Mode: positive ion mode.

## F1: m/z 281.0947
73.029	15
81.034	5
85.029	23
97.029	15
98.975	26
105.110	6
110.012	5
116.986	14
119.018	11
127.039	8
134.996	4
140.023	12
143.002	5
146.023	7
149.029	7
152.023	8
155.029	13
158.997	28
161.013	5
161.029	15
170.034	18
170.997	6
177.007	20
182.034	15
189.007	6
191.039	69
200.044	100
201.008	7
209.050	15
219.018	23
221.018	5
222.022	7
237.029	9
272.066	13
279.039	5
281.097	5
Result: [M+Na]+ of C8H20NO6P; best candidate, uncertain: Glycero-3-phosphocholine, C[N+](C)(C)CCOP(=O)([O-])OCC(O)CO. What was isolated is the M+1 isotope of that ion. Elutes at 1.1 min.

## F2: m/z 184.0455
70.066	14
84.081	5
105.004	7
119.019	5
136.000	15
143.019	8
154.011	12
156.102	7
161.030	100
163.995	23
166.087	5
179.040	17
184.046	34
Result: No annotation. Elutes at 0.9 min.

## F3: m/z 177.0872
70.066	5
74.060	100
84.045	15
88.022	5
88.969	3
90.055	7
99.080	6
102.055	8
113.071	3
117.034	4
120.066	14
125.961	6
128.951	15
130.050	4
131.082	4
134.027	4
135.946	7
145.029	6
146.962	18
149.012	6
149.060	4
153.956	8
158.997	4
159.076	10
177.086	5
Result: [M+H]+ of C6H12N2O4; a weak lead is Glycyl-dl-threonine, CC(O)C(NC(=O)CN)C(=O)O or something close to it. Elutes at 1.0 min.
Assigned peaks: 70.066 = C4H8N+ | 74.060 = C3H8NO+ | 84.045 = C4H6NO+ loss of C2H7NO3 | 90.055 = C3H8NO2+ loss of C3H5NO2 | 102.055 = C4H8NO2+ loss of C2H5NO2 | 120.066 = C4H10NO3+ loss of C2H3NO | 159.076 = C6H11N2O3+ loss of H2O | 177.086 = C6H13N2O4+ precursor
Possible structures for C6H12N2O4 [M+H]+ (probability): 0.62 Glycyl-dl-threonine, CC(O)C(NC(=O)CN)C(=O)O | 0.38 something else

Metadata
MS platform: Q Exactive
Method: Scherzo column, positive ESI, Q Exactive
Run type: pooled QC
Data set: Tomato Endophyte Positive Mode
Keywords: Tomato, Endophyte
Accession: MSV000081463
